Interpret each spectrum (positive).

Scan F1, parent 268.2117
55.055/2.8 57.071/6.3(C4H9+) 59.050/1.5 73.029/2.0 73.065/2.6 74.989/1.4 80.948/5.0 82.946/2.2 83.086/1.6 89.060/100.0(C4H9O2+ (loss of C8H21NO3)) 96.890/2.7 101.096/18.7(C6H13O+ (loss of C6H17NO4)) 107.071/5.1(C4H11O3+ (loss of C8H19NO2)) 116.151/1.3 133.086/35.4(C6H13O3+ (loss of C6H17NO2)) 136.062/3.0 145.122/14.3(C8H17O2+ (loss of C4H13NO3)) 151.097/1.7 168.138/1.3 177.112/6.6 195.123/10.9(C8H19O5+ (loss of C4H11N)) 251.185/13.3(C12H27O5+ (loss of NH3))
Result: [M+NH4]+ of C12H26O5, probably Tetraethyleneglycol monobutyl ether, CCCCOCCOCCOCCOCCO. Likely class: Organooxygen compounds. Estimated probability 0.90. Retention time: 7.2 min.
Chance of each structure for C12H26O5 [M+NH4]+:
- Tetraethyleneglycol monobutyl ether, CCCCOCCOCCOCCOCCO 90%
- not listed 10%

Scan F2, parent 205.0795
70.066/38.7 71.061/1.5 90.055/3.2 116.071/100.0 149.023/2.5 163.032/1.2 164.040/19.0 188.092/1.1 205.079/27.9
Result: Not annotated. Retention time: 7.3 min.

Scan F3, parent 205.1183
70.066/39.4(C4H8N+ (loss of C4H9NO4)) 71.061/1.3 90.055/3.4 116.071/100.0(C5H10NO2+ (loss of C3H7NO2)) 149.023/2.9 163.032/3.3 164.040/49.2 188.092/1.0 205.118/8.9(precursor)
Result: C8H17N2O4+; most likely C8H16N2O4 as [M+H]+. No structure assigned. Likely class: Carboxylic acids and derivatives. Estimated probability 0.73. Retention time: 7.3 min.

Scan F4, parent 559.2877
70.066/4.0 72.081/1.0 84.045/1.1 86.097/25.9(C5H12N+) 114.055/1.4 130.050/6.9(C5H8NO3+) 130.065/1.8 147.076/28.4(C5H11N2O3+) 159.092/100.0(C10H11N2+) 170.060/1.3 187.087/41.8(C11H11N2O+) 200.143/2.0 243.134/3.2 255.149/3.1 260.160/13.5(C11H22N3O4+) 272.139/1.1 272.176/10.4(C16H22N3O+) 282.124/1.9 283.144/1.3 300.134/24.8(C14H16N6O2+•) 494.785/1.0 523.685/1.2
Result: Tentative composition C27H39N6O7+. Estimated probability 0.74. Retention time: 7.4 min.

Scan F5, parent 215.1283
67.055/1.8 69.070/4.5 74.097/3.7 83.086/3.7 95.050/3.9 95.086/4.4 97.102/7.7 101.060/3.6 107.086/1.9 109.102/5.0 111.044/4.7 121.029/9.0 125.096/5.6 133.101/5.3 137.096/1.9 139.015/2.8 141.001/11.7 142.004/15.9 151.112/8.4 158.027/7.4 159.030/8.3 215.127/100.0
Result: Losses from the precursor: CH2O2 + H2O to 151.112, C5H8O4 to 83.086, C6H10O4 to 69.070. Small ions: 151.112 C10H15O+, 137.096 C9H13O+, 125.096 C8H13O+, 111.044 C6H7O2+, 109.102 C8H13+, 107.086 C8H11+, 101.060 C5H9O2+, 97.102 C7H13+, 95.086 C7H11+, 95.050 C6H7O+, 83.086 C6H11+, 74.097 C4H12N+, 69.070 C5H9+, 67.055 C5H7+. Retention time: 7.4 min.

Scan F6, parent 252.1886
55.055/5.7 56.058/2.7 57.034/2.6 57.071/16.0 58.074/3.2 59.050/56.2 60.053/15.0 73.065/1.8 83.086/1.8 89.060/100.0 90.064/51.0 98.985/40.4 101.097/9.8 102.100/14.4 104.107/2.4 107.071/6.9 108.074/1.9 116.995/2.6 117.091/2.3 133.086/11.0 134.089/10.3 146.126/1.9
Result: C12H27O5+; most likely C12H26O5 as [M+H]+. No structure assigned. Likely class: Organooxygen compounds. What was isolated is the M+1 isotope of that ion. Estimated probability 0.91. Retention time: 7.4 min.

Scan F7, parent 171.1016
55.055/22.8(C4H7+ (loss of C5H8O3)) 57.034/15.7(C3H5O+ (loss of C6H10O2)) 67.055/9.0(C5H7+ (loss of C4H8O3)) 69.071/9.2(C5H9+ (loss of C4H6O3)) 71.050/9.6(C4H7O+ (loss of C5H8O2)) 72.045/41.2 79.055/7.3(C6H7+ (loss of C3H8O3)) 81.070/8.6(C6H9+ (loss of C3H6O3)) 83.086/32.5(C6H11+ (loss of C3H4O3)) 89.071/100.0 93.070/7.3(C7H9+ (loss of C2H6O3)) 95.086/18.6(C7H11+ (loss of C2H4O3)) 97.065/4.3(C6H9O+ (loss of C3H6O2)) 97.102/45.1(C7H13+ (loss of C2H2O3)) 107.086/16.6(C8H11+ (loss of CH2O2 + H2O)) 109.102/9.7(C8H13+ (loss of CH2O3)) 111.081/4.2(C7H11O+ (loss of C2H4O2)) 125.096/21.8(C8H13O+ (loss of CH2O2)) 135.117/7.2 153.091/9.2(C9H13O2+ (loss of H2O)) 153.127/14.2 171.101/5.4(precursor)
Result: C9H15O3+; most likely C9H14O3 as [M+H]+. No structure assigned. Estimated probability 0.73. Retention time: 7.5 min.

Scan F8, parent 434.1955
57.961/3.2 68.024/20.8 76.022/24.0(C2H6NS+) 84.045/5.6(C4H6NO+) 86.097/6.9(C5H12N+) 98.985/20.3 99.081/15.7(C6H11O+) 127.112/27.0(C8H15O+) 130.050/6.0(C5H8NO3+) 159.084/90.7(C8H15OS+) 162.022/40.2(C5H8NO3S+) 179.048/54.5(C5H11N2O3S+) 182.109/4.3 184.115/8.3(C10H18NS+) 202.126/42.4(C10H20NOS+) 233.059/6.1 244.100/6.1(C11H18NO3S+ (loss of C7H14N2O4)) 287.142/100.0 359.164/15.2(C16H27N2O5S+ (loss of C2H5NO2)) 405.486/3.7
Result: C18H32N3O7S+; most likely C18H31N3O7S as [M+H]+. No structure assigned. Likely class: Carboxylic acids and derivatives. Estimated probability 0.97. Retention time: 7.5 min.
Chance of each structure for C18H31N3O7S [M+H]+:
- CCCCCC(=O)CCSCC(NC(=O)CCC(N)C(=O)O)C(=O)NCC(=O)O (in silico) 21%
- not listed 79%

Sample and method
Source given for the study: Bathymodiolus antarcticus|1684310
MS platform: Q Exactive
Study design: Spatial metabolomics of deep-sea mussel gill tissue hosting intracellular symbiotic bacteria. The UPLC-MS/MS assay profiles gill filament extracts from several Bathymodiolus and related mussel species, alongside blanks.
Preparation in this study: Gill filament tissue extracts analysed by UPLC-MS/MS on a Q Exactive.
Material: gill filament
Study: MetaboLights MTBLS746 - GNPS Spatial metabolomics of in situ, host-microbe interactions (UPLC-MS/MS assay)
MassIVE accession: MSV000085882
